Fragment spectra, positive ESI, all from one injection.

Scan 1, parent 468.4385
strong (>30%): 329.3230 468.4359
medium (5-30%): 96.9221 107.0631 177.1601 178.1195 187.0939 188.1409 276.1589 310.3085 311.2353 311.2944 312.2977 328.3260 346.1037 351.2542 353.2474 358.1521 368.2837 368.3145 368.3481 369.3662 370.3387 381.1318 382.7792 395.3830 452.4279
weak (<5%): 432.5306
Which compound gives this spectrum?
Best ion formula, uncertain: C29H58NO3+. This scan alone may not settle the call. Much of the strong signal is not assigned to this ion. tR 7.3 min.

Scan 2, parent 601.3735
strong (>30%): 267.1224 [C14H19O5+] 323.1853 [C18H27O5+] 433.1845 [C23H29O8+ (loss of C12H24)] 489.2456 [C27H37O8+ (loss of C8H16)] 527.3033 [C31H43O7+ (loss of C4H10O)]
medium (5-30%): 163.1140 190.0931 205.1286 259.1690 [C17H23O2+] 267.0750 268.1276 289.9572 324.1849 415.1654 433.1187 434.1856 471.2366 [C27H35O7+ (loss of C8H18O)] 472.2487 490.2522 491.2656 [C27H39O8+ (loss of C8H14)] 528.2952 545.1398 545.3120 [C31H45O8+ (loss of C4H8)] 546.3142 547.3207 [C31H47O8+ (loss of C4H6)]
weak (<5%): 220.1730 434.1418 527.3943
Annotation?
Best ion formula, uncertain: C35H53O8+. tR 7.4 min.
Possible structures for C35H52O8 [M+H]+ (probability): 0.13 CC(C)(C)c1cc(CCC(=O)OCC(CO)(CO)COC(=O)CCc2cc(C(C)(C)C)c(O)c(C(C)(C)C)c2)ccc1O (in silico) | 0.87 not listed

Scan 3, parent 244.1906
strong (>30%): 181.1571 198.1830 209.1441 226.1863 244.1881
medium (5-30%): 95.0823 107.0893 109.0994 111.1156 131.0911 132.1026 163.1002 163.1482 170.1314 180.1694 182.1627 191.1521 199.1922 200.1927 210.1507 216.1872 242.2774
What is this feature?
Best ion formula, uncertain: C13H26NO3+. tR 7.7 min.

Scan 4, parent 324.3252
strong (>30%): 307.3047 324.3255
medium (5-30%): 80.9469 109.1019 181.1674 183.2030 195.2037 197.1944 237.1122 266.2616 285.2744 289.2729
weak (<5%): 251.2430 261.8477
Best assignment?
Best ion formula, uncertain: C21H42NO+. This scan alone may not settle the call. tR 8.2 min.

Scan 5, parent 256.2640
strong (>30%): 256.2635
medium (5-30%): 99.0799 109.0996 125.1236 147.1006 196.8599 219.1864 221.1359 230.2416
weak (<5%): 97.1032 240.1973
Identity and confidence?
Best ion formula, uncertain: C16H34NO+. tR 8.2 min.

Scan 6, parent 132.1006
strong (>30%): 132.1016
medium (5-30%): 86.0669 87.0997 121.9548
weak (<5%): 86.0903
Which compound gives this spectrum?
Best ion formula, uncertain: C6H14NO2+. tR 8.6 min.

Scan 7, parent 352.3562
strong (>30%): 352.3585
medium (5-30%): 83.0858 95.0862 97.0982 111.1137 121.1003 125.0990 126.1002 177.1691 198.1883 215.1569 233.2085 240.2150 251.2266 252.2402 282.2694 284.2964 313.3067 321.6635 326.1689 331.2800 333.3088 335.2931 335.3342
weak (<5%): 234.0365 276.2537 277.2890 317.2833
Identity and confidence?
Mass differences fit C5H8 to 284.2964. By mass alone: 95.0862 C7H11+, 83.0858 C6H11+. Ranked ion formulas (unconfirmed): C23H46NO+ 0.26. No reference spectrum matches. tR 8.7 min.

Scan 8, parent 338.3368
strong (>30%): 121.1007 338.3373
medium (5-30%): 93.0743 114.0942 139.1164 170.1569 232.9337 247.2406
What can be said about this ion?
Best ion formula, uncertain: C22H44NO+. This scan alone may not settle the call. tR 9.0 min.

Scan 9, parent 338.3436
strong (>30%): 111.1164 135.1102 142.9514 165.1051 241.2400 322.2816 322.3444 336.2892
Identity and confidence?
Best ion formula, uncertain: C22H44NO+. This scan alone may not settle the call. tR 9.0 min.

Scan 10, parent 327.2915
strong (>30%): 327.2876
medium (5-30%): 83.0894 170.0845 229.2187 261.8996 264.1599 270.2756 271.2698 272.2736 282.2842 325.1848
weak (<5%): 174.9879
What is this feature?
The ion is C20H39O3+. Possibly formed in the source. tR 9.3 min.

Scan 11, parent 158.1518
strong (>30%): 158.1533 [precursor]
medium (5-30%): 102.0900 [C5H12NO+ (loss of C4H8)] 134.9759
weak (<5%): 135.9634
Annotation?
Likely formula C9H19NO ([M+H]+, ion C9H20NO+). This scan alone may not settle the call. tR 9.8 min.

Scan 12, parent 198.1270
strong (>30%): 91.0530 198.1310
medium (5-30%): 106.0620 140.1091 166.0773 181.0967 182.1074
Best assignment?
Ranked ion formulas (unconfirmed): C14H16N+ 0.89. If right, neutral C14H15N, [M+H]+. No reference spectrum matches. tR 9.9 min.

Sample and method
Species: Staphylococcus haemolyticus
Acquired on: maXis
This injection: material: bacterial culture supernatant extract; extract: methanol; setting: healthy human skin isolate; medium: Tryptic Soy Broth
Data set: Staphylococcus healthy skin isolates
